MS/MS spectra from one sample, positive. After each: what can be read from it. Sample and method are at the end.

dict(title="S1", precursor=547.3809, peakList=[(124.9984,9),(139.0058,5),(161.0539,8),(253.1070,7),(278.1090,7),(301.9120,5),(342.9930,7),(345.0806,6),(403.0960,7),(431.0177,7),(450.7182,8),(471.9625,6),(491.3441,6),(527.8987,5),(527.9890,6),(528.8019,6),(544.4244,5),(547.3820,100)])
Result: Best ion formula, uncertain: C27H56NaO9+. Another ion of the same compound would help confirm this. Observed at 430 s.

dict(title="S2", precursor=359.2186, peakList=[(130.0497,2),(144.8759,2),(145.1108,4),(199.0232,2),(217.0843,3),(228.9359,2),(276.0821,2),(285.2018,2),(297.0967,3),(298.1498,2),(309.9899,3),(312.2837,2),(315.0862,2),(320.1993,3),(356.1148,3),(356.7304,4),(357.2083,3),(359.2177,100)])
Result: Best ion formula, uncertain: C20H32NaO4+. A better scan would help confirm this. Observed at 431 s.

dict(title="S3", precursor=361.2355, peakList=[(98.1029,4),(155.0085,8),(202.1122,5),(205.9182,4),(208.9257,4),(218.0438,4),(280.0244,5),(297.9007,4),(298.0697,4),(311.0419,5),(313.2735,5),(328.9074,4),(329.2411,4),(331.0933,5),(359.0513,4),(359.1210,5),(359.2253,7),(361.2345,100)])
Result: Best ion formula, uncertain: C20H34NaO4+. A better scan would help confirm this. Observed at 436 s.

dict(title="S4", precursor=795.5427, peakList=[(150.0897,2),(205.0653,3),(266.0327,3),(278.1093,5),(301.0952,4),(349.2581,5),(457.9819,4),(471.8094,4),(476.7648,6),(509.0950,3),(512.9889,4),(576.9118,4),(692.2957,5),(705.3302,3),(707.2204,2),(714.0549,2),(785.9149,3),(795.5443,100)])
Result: Best ion formula, uncertain: C39H80NaO14+. Another ion of the same compound would help confirm this. Observed at 436 s.

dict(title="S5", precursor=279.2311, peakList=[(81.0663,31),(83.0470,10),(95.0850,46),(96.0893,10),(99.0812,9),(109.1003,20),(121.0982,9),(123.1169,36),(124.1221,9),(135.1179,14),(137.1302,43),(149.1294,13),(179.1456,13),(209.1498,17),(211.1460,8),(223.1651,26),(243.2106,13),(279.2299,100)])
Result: Composition C18H31O2+; not identified further. Observed at 438 s.

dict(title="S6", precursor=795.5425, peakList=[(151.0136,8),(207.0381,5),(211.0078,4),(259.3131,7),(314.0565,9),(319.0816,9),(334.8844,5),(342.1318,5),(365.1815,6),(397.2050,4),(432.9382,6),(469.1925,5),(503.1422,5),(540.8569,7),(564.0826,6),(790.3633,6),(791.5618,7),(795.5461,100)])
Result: Best ion formula, uncertain: C39H80NaO14+. Another ion of the same compound would help confirm this. Observed at 439 s.

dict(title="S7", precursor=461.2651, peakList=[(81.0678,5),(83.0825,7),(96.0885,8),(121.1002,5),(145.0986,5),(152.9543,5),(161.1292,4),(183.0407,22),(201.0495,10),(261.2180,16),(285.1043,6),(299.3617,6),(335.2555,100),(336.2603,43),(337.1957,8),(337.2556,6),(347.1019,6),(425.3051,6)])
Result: Ion C23H42O7P+, likely [M+H]+ of C23H41O7P; structure open. A better scan would help confirm this. Confidence 0.74. Observed at 442 s.
Chance of each structure for C23H41O7P [M+H]+: 0.28 CCC=CCC=CCC=CCCCCCCCC(=O)OCC(O)COP(=O)(O)OCC | 0.22 CCCCCC=CCC=CCC=CCCCCC(=O)OCC(O)COP(=O)(O)OCC | 0.50 other
Fragment ions: 335.2555 C21H35O3+ | 183.0407 C5H12O5P+ | 121.1002 C9H13+

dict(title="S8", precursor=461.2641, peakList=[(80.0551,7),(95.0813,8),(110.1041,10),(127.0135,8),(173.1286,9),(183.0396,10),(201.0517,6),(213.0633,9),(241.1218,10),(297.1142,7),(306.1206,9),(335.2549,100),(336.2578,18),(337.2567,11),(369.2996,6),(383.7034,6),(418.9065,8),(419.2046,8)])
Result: Ion C23H42O7P+, likely [M+H]+ of C23H41O7P; structure open. A better scan would help confirm this. Confidence 0.74. Observed at 443 s.
Chance of each structure for C23H41O7P [M+H]+: 0.28 CCC=CCC=CCC=CCCCCCCCC(=O)OCC(O)COP(=O)(O)OCC | 0.22 CCCCCC=CCC=CCC=CCCCCC(=O)OCC(O)COP(=O)(O)OCC | 0.50 other
Fragment ions: 369.2996 C22H41O4+ loss of CHO3P | 335.2549 C21H35O3+ | 241.1218 C16H17O2+ | 201.0517 C5H14O6P+ | 183.0396 C5H12O5P+

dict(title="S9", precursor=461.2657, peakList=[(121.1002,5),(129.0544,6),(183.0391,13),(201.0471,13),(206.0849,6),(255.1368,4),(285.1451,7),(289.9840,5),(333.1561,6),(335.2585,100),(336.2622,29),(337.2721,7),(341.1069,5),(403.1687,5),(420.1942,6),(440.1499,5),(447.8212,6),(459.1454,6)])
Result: Ion C23H42O7P+, likely [M+H]+ of C23H41O7P; structure open. Confidence 0.79. Observed at 444 s.
Chance of each structure for C23H41O7P [M+H]+: 0.30 CCC=CCC=CCC=CCCCCCCCC(=O)OCC(O)COP(=O)(O)OCC | 0.30 CCCCCC=CCC=CCC=CCCCCC(=O)OCC(O)COP(=O)(O)OCC | 0.40 other
Fragment ions: 337.2721 C21H37O3+ | 335.2585 C21H35O3+ | 285.1451 C11H26O6P+ | 255.1368 C10H24O5P+ | 129.0544 C6H9O3+ | 121.1002 C9H13+

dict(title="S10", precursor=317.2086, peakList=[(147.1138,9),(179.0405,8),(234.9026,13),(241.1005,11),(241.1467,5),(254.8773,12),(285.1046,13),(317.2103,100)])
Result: Composition C18H30NaO3+; not identified further. Another ion of the same compound would help confirm this. Observed at 449 s.

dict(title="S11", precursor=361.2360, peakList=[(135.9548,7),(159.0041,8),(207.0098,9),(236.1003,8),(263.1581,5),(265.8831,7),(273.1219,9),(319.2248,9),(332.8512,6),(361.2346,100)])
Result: Best ion formula, uncertain: C20H34NaO4+. A better scan would help confirm this. Observed at 458 s.

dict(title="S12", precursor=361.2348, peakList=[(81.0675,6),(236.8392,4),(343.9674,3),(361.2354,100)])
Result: Best ion formula, uncertain: C20H34NaO4+. Observed at 460 s.

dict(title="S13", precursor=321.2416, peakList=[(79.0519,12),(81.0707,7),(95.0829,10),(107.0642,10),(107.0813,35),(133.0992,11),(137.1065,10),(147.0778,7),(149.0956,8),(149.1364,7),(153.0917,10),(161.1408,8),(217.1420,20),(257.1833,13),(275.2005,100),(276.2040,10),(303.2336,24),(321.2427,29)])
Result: Ion C20H33O3+, likely [M+H]+ of C20H32O3; structure open. Observed at 461 s.

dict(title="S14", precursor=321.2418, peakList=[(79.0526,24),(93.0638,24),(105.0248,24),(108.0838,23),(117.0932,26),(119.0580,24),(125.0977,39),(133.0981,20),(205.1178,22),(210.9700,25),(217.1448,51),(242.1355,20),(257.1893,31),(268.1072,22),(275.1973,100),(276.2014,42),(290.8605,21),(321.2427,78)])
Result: Best ion formula, uncertain: C20H33O3+. Much of the strong signal is not assigned to this ion. Observed at 462 s.

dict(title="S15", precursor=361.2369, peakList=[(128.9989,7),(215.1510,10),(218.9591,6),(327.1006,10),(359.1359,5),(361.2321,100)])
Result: Best ion formula, uncertain: C20H34NaO4+. A better scan would help confirm this. Observed at 463 s.

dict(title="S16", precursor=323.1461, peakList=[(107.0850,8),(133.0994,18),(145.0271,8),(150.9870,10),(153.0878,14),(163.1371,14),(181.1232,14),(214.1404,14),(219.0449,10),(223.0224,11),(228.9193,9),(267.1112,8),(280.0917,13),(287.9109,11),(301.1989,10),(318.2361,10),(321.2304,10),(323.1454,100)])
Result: By mass alone: 107.0850 C8H11+. Observed at 469 s.

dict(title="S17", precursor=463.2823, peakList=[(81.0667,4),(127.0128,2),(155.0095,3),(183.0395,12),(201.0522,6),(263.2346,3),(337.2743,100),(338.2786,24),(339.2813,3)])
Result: [M+H]+ of C23H43O7P; a weak lead is CCCCCC=CCC=CCCCCCCCC(=O)OCC(O)COP(=O)(O)OCC or something close to it. Confidence 0.52. Observed at 476 s.
Chance of each structure for C23H43O7P [M+H]+: 0.41 CCCCCC=CCC=CCCCCCCCC(=O)OCC(O)COP(=O)(O)OCC | 0.05 CCCCCC=CCC=CCCCCCCCC(=O)OC(CO)COP(=O)(O)OCC (in silico) | 0.54 other
Fragment ions: 337.2743 C21H37O3+ | 201.0522 C5H14O6P+

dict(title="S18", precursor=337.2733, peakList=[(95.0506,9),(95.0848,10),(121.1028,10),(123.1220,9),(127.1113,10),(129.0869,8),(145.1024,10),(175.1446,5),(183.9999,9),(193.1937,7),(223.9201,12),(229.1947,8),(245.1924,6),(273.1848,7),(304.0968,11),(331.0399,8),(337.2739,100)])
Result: Best ion formula, uncertain: C21H37O3+. Possibly formed in the source. Observed at 476 s.

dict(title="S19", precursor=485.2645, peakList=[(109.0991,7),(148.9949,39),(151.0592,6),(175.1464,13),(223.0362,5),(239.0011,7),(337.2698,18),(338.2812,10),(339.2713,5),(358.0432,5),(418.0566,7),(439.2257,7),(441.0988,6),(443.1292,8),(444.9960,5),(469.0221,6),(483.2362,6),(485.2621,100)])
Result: Best ion formula, uncertain: C23H43NaO7P+. Observed at 477 s.

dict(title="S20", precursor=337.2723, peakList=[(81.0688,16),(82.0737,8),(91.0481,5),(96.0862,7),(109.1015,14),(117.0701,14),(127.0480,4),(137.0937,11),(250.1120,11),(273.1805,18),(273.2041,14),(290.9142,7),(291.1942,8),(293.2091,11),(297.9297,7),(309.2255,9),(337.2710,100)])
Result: Composition C21H37O3+; not identified further. A better scan would help confirm this. Observed at 478 s.

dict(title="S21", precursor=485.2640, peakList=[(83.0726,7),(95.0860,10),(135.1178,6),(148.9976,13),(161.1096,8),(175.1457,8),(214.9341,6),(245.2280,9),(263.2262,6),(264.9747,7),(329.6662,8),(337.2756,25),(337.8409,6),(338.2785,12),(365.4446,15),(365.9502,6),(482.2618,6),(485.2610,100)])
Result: Ion C23H43NaO7P+, likely [M+Na]+ of C23H43O7P; structure open. Observed at 479 s.

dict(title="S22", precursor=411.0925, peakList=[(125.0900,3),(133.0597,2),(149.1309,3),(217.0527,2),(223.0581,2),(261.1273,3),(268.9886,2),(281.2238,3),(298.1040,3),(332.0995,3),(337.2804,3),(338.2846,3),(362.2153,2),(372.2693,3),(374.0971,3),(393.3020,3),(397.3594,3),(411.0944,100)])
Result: Best ion formula, uncertain: C22H16N2NaO5+. A better scan would help confirm this. Observed at 481 s.

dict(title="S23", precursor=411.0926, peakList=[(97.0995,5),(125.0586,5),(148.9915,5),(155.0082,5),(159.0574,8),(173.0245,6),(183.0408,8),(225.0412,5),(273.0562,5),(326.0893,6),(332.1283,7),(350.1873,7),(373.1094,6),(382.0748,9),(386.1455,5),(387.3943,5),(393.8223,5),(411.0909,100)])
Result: Best ion formula, uncertain: C22H16N2NaO5+. A better scan would help confirm this. Observed at 482 s.

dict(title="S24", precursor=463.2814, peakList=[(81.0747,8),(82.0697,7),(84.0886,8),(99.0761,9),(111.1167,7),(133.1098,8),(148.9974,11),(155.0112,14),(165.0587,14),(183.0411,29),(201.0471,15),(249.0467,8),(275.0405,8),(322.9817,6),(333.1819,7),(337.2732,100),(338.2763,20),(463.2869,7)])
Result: Likely CCCCCC=CCC=CCCCCCCCC(=O)OCC(O)COP(=O)(O)OCC or a close isomer (C23H43O7P, [M+H]+). Confidence 0.71. Observed at 483 s.
Chance of each structure for C23H43O7P [M+H]+: 0.71 CCCCCC=CCC=CCCCCCCCC(=O)OCC(O)COP(=O)(O)OCC | 0.29 other
Fragment ions: 337.2732 C21H37O3+ | 333.1819 C16H30O5P+ | 183.0411 C5H12O5P+ | 111.1167 C8H15+

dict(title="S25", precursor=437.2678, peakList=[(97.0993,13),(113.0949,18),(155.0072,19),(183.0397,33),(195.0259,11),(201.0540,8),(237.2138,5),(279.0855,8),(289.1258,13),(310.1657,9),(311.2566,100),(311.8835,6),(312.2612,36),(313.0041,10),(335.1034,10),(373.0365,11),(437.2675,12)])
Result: Ion C21H42O7P+, likely [M+H]+ of C21H41O7P; structure open. Likely class: Glycerophospholipids. A better scan would help confirm this. Confidence 0.89. Observed at 483 s.
Chance of each structure for C21H41O7P [M+H]+: 0.15 CCCCCCC=CCCCCCCCC(=O)OCC(O)COP(=O)(O)OCC (in silico) | 0.85 other
Fragment ions: 437.2675 C21H42O7P+ precursor | 311.2566 C19H35O3+ | 183.0397 C5H12O5P+ | 113.0949 C7H13O+

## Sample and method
Organism or sample type: Citrus sinensis
Instrument: maXis 4G
Extract: ethanol
Material: leaf
Strain: Valencia orange
Title: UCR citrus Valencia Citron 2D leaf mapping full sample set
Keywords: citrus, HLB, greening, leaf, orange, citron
